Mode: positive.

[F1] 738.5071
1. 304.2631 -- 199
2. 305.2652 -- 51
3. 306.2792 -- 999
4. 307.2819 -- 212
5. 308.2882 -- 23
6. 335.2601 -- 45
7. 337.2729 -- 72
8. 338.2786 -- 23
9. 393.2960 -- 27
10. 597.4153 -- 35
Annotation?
Tentatively CCC=CCC=CCC=CCCCCCCCC(=O)OCC(O)COP(=O)(O)OCCNC(=O)CCCCCCCC=CCC=CCCCCC or a related isomer (C41H72NO8P, [M+H]+). Likely class: Glycerophospholipids. Observed at 9.2 min.
Chance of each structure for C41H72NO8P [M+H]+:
CCC=CCC=CCC=CCCCCCCCC(=O)OCC(O)COP(=O)(O)OCCNC(=O)CCCCCCCC=CCC=CCCCCC, p=0.51
none of these, p=0.49
Peak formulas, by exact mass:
304.2631: C20H34NO+
306.2792: C20H36NO+
337.2729: C21H37O3+

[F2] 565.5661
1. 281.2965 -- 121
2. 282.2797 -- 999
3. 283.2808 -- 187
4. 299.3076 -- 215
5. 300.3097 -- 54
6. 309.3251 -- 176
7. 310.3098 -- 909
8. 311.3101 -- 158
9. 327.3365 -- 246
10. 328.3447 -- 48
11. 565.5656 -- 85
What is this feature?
[M+H]+ of C36H72N2O2; probably N-[2-(hexadecanoylamino)ethyl]octadecanamide, CCCCCCCCCCCCCCCCCC(=O)NCCNC(=O)CCCCCCCCCCCCCCC or a near isomer. Likely class: Fatty Acyls. Observed at 9.2 min.
Chance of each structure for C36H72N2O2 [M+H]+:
N-[2-(hexadecanoylamino)ethyl]octadecanamide, CCCCCCCCCCCCCCCCCC(=O)NCCNC(=O)CCCCCCCCCCCCCCC, p=0.73
none of these, p=0.27
Peak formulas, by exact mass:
282.2797: C18H36NO+
309.3251: C20H41N2+
310.3098: C20H40NO+
327.3365: C20H43N2O+
565.5656: C36H73N2O2+ (precursor)

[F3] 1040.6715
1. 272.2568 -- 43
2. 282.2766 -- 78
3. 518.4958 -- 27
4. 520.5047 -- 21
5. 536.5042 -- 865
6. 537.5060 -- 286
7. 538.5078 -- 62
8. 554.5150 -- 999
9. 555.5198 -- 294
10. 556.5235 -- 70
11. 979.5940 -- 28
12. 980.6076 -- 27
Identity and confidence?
Tentative composition C52H98NO19+. Some main peaks are unassigned, so the spectrum may be mixed. Observed at 9.5 min.

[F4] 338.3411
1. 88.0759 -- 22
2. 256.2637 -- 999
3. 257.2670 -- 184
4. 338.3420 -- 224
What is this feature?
[M+H]+ of C22H43NO; probably N-cyclohexylhexadecanamide, CCCCCCCCCCCCCCCC(=O)NC1CCCCC1 or a near isomer. Likely class: Fatty Acyls. Observed at 9.5 min.
Chance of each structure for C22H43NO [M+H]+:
N-cyclohexylhexadecanamide, CCCCCCCCCCCCCCCC(=O)NC1CCCCC1, p=0.75
none of these, p=0.25
Peak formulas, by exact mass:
256.2637: C16H34NO+ (C6H10 lost)
338.3420: C22H44NO+ (precursor)

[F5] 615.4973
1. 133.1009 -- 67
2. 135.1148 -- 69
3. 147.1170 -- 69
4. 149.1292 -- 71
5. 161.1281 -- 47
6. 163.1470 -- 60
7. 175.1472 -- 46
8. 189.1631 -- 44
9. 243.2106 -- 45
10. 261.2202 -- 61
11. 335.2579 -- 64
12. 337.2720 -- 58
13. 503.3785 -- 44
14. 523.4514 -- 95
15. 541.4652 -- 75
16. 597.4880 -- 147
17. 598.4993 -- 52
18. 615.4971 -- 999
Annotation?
Tentative composition C39H67O5+. Observed at 9.6 min.

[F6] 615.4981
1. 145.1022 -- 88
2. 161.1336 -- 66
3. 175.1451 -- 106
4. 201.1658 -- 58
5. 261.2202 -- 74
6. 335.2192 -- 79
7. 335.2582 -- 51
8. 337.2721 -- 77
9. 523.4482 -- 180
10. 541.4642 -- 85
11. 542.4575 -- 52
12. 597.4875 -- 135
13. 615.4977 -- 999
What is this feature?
The ion is C39H67O5+. Observed at 9.6 min.

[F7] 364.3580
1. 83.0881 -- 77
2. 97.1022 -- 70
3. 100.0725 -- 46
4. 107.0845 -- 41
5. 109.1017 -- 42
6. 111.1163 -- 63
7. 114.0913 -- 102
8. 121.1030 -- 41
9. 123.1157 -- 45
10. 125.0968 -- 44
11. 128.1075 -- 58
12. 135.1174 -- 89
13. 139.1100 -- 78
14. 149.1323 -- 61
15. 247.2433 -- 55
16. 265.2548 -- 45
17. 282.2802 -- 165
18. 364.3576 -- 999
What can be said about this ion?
Tentative composition C24H46NO+. A better scan would help confirm this. Observed at 9.7 min.

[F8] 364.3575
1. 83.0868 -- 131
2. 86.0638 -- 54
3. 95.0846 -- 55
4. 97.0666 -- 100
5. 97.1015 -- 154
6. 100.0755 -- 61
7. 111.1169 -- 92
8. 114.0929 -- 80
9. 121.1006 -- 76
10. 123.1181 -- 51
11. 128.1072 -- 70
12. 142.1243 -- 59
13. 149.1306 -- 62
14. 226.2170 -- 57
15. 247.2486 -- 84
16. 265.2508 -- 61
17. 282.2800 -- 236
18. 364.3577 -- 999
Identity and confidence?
C24H46NO+; most likely C24H45NO as [M+H]+. No structure assigned. A better scan would help confirm this. Observed at 9.7 min.
Peak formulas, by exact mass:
95.0846: C7H11+
97.1015: C7H13+
100.0755: C5H10NO+
111.1169: C8H15+
121.1006: C9H13+
128.1072: C7H14NO+
226.2170: C14H28NO+
282.2800: C18H36NO+ (C6H10 lost)
364.3577: C24H46NO+ (precursor)

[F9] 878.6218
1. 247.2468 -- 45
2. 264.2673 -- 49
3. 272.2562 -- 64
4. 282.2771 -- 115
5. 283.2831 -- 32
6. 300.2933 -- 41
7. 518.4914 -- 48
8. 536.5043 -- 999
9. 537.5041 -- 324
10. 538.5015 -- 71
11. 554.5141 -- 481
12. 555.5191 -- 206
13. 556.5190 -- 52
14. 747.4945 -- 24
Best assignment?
Tentatively the lipid Hex2Cer 34:1;O3 (C46H87NO14, [M+H]+). Observed at 9.7 min.
Peak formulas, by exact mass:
518.4914: C34H64NO2+
536.5043: C34H66NO3+
554.5141: C34H68NO4+

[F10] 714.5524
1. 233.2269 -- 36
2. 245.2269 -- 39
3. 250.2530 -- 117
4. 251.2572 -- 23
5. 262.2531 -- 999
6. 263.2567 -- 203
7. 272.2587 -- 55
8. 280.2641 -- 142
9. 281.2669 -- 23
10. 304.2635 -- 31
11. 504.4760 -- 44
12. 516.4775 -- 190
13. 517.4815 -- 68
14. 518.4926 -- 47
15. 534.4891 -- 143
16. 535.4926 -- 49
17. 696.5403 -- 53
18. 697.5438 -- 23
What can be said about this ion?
Tentatively the lipid HexCer 34:2;O3 (C40H75NO9, [M+H]+). Observed at 9.9 min.
Peak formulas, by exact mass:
250.2530: C17H32N+
262.2531: C18H32N+
272.2587: C16H34NO2+
280.2641: C18H34NO+
504.4760: C33H62NO2+
516.4775: C34H62NO2+
518.4926: C34H64NO2+
534.4891: C34H64NO3+
696.5403: C40H74NO8+ (H2O lost)

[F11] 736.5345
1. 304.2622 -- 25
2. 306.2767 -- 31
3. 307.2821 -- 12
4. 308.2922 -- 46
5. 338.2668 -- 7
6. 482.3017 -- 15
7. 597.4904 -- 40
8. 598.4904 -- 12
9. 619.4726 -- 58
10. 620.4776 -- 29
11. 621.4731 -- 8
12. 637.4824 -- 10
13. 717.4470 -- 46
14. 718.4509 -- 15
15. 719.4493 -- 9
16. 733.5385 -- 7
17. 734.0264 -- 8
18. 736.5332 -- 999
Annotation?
The ion is C40H75NNaO9+. This ion alone may not settle the call. Observed at 9.9 min.

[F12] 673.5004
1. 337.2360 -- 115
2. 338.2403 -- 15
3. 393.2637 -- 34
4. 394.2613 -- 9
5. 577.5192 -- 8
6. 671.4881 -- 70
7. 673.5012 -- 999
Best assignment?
Tentative composition C39H70NaO7+. Observed at 10.0 min.
Peak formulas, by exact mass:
393.2637: C23H37O5+
577.5192: C37H69O4+ (C2HNaO3 lost)
673.5012: C39H70NaO7+ (precursor)

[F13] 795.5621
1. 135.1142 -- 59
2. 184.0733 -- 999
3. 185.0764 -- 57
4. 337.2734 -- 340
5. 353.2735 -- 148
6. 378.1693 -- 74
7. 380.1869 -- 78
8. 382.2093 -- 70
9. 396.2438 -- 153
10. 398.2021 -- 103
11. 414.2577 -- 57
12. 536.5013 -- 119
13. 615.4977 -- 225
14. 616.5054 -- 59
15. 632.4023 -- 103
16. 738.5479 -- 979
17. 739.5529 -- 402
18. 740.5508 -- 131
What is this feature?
Tentatively the lipid PC 36:6 (C44H76NO8P, [M+NH4]+). This ion alone may not settle the call. Observed at 10.1 min.
Peak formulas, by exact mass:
184.0733: C5H15NO4P+
337.2734: C21H37O3+
378.1693: C23H24NO4+
536.5013: C34H66NO3+
615.4977: C39H67O5+
616.5054: C35H71NO5P+

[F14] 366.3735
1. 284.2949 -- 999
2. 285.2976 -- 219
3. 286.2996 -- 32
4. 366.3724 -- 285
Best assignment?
[M+H]+ of C24H47NO; probably N-cyclohexyloctadecanamide, CCCCCCCCCCCCCCCCCC(=O)NC1CCCCC1 or a near isomer. Likely class: Fatty Acyls. Observed at 10.1 min.
Chance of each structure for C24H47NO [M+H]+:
N-cyclohexyloctadecanamide, CCCCCCCCCCCCCCCCCC(=O)NC1CCCCC1, p=0.78
none of these, p=0.22
Peak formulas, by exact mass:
284.2949: C18H38NO+ (C6H10 lost)
366.3724: C24H48NO+ (precursor)

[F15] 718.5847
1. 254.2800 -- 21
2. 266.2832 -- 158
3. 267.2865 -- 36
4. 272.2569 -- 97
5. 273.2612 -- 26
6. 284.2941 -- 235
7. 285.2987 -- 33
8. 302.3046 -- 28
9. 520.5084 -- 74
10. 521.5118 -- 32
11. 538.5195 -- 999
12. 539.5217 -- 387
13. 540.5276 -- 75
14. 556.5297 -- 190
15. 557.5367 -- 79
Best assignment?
Probably HexCer 34:0;O3, C40H79NO9, as [M+H]+. Observed at 10.5 min.
Peak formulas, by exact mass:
266.2832: C18H36N+
284.2941: C18H38NO+
520.5084: C34H66NO2+
538.5195: C34H68NO3+
556.5297: C34H70NO4+

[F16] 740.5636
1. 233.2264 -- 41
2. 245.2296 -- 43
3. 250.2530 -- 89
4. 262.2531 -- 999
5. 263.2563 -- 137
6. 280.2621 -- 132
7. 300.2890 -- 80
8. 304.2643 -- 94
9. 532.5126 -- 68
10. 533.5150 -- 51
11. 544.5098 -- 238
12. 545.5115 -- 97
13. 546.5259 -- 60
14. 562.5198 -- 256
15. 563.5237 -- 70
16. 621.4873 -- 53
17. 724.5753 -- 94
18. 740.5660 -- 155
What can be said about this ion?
Tentatively the lipid HexCer 34:0;O3 (C40H79NO9, [M+Na]+). This ion alone may not settle the call. Observed at 10.5 min.
Peak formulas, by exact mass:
233.2264: C17H29+
250.2530: C17H32N+
262.2531: C18H32N+
300.2890: C18H38NO2+
304.2643: C20H34NO+
546.5259: C36H68NO2+
562.5198: C36H68NO3+
740.5660: C40H79NNaO9+ (precursor)

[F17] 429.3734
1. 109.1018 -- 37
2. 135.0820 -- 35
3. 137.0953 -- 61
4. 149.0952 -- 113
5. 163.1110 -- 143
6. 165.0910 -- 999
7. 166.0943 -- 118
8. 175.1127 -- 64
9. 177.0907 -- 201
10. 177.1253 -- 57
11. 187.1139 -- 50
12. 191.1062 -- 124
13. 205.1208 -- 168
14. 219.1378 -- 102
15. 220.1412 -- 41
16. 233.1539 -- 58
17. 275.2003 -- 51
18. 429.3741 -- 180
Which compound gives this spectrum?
C29H49O2+; most likely C29H48O2 as [M+H]+. No structure assigned. Likely class: Prenol lipids. Observed at 10.5 min.
Chance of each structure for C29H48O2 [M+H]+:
C=C(C)CCCC(C)CCCC(C)CCCC1(C)CCc2c(C)c(O)c(C)c(C)c2O1, p=0.30
C=C(C)C(CCC(C)CCCC(C)C)CCC1(C)CCc2c(C)c(O)c(C)c(C)c2O1, p=0.03
none of these, p=0.67
Peak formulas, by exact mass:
137.0953: C9H13O+
149.0952: C10H13O+
163.1110: C11H15O+
165.0910: C10H13O2+
177.0907: C11H13O2+
191.1062: C12H15O2+
219.1378: C14H19O2+
233.1539: C15H21O2+
275.2003: C18H27O2+
429.3741: C29H49O2+ (precursor)

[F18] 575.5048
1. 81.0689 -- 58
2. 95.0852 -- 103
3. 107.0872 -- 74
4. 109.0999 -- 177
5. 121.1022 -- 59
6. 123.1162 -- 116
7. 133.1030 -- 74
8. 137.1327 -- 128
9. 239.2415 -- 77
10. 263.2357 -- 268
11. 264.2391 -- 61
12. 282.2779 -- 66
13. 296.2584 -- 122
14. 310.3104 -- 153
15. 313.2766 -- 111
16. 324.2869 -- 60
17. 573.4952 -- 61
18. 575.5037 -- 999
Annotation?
Tentative composition C37H67O4+. Observed at 10.6 min.

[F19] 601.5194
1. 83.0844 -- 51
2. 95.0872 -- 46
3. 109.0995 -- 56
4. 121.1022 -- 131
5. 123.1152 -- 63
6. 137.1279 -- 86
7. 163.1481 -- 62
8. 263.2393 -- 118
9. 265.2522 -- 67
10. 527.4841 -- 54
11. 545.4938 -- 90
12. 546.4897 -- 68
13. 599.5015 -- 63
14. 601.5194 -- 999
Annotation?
Tentative composition C39H69O4+. Observed at 10.6 min.

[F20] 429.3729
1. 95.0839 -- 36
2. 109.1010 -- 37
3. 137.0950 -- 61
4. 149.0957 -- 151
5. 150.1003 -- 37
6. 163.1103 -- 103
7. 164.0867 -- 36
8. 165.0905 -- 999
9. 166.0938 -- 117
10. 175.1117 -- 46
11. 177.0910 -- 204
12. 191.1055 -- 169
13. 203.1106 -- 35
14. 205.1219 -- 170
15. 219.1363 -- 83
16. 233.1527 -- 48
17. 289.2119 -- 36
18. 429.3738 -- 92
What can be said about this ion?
C29H49O2+; most likely C29H48O2 as [M+H]+. No structure assigned. Likely class: Prenol lipids. Observed at 10.7 min.
Chance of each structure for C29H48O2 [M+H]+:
C=C(C)CCCC(C)CCCC(C)CCCC1(C)CCc2c(C)c(O)c(C)c(C)c2O1, p=0.30
C=C(C)C(CCC(C)CCCC(C)C)CCC1(C)CCc2c(C)c(O)c(C)c(C)c2O1, p=0.03
none of these, p=0.67
Peak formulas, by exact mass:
149.0957: C10H13O+
165.0905: C10H13O2+
175.1117: C12H15O+
177.0910: C11H13O2+
205.1219: C13H17O2+
233.1527: C15H21O2+
429.3738: C29H49O2+ (precursor)

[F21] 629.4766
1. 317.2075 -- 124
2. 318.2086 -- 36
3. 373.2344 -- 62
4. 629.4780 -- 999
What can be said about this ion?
Tentative composition C37H66NaO6+. Observed at 10.8 min.
Peak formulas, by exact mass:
317.2075: C18H30NaO3+
373.2344: C21H34NaO4+
629.4780: C37H66NaO6+ (precursor)

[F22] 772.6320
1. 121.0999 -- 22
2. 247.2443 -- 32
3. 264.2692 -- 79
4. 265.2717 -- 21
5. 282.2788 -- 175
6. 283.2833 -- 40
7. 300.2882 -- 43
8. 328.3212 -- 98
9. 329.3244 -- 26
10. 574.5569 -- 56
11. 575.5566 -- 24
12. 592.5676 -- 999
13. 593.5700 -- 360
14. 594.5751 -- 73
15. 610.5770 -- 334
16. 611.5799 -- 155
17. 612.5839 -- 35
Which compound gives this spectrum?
C44H86NO9+; most likely C44H85NO9 as [M+H]+. No structure assigned. Likely class: Sphingolipids. Observed at 11.2 min.
Peak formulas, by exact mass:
264.2692: C18H34N+
282.2788: C18H36NO+
328.3212: C20H42NO2+
574.5569: C38H72NO2+
592.5676: C38H74NO3+
610.5770: C38H76NO4+

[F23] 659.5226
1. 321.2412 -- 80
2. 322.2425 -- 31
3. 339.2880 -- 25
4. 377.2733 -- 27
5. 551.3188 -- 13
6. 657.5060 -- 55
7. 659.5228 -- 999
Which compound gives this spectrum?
C39H72NaO6+; most likely C39H72O6 as [M+Na]+. No structure assigned. Observed at 11.3 min.

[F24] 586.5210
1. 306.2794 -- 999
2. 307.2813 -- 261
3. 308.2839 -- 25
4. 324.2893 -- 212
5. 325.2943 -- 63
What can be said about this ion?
C38H68NO3+; most likely C38H67NO3 as [M+H]+. No structure assigned. Likely class: Fatty Acyls. Observed at 11.3 min.
Chance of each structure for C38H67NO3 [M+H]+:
CCCCCC=CCC=CCCCCCCCC(=O)NCCOC(=O)CCCCCCCC=CCC=CCCCCC (in silico), p=0.17
CCCCCC=CCC=CCCCCCCCC(=O)N(CCO)C(=O)CCCCCCCC=CCC=CCCCCC, p=0.14
none of these, p=0.69
Peak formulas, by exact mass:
306.2794: C20H36NO+
324.2893: C20H38NO2+

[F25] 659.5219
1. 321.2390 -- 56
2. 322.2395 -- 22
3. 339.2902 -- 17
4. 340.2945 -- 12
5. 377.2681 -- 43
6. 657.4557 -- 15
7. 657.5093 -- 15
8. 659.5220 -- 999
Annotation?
C39H72NaO6+; most likely C39H72O6 as [M+Na]+. No structure assigned. Likely class: Glycerolipids. Observed at 11.4 min.
Chance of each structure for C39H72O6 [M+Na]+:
CCCCCCC(O)CC=CCCCCCCCC(=O)OCCCOC(=O)CCCCCCCC=CCC(O)CCCCCC, p=0.11
CCCCCCC(O)CC=CCCCCCCCC(=O)OCC(C)OC(=O)CCCCCCCC=CCC(O)CCCCCC, p=0.06
none of these, p=0.83
Peak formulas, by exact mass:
321.2390: C18H34NaO3+
339.2902: C21H39O3+
377.2681: C23H37O4+
659.5220: C39H72NaO6+ (precursor)

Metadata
Source given for the study: food metagenome
Mass spectrometer: maXis
Study design: Food and beverage samples from Italy, including plants, insects, dairy and processed foods, were profiled by untargeted LC-MS/MS after ethanol-water extraction. The design is a survey of many food types, with no treatment groups.
Run details: extract: ethanol-water (19:1); method: C18 reverse phase, positive ESI, maXis Impact HD; food source: complex; material: Osvego buiscuits
Project: GFOP - Food - Italy - Italy plate2
Keywords: food, Italy
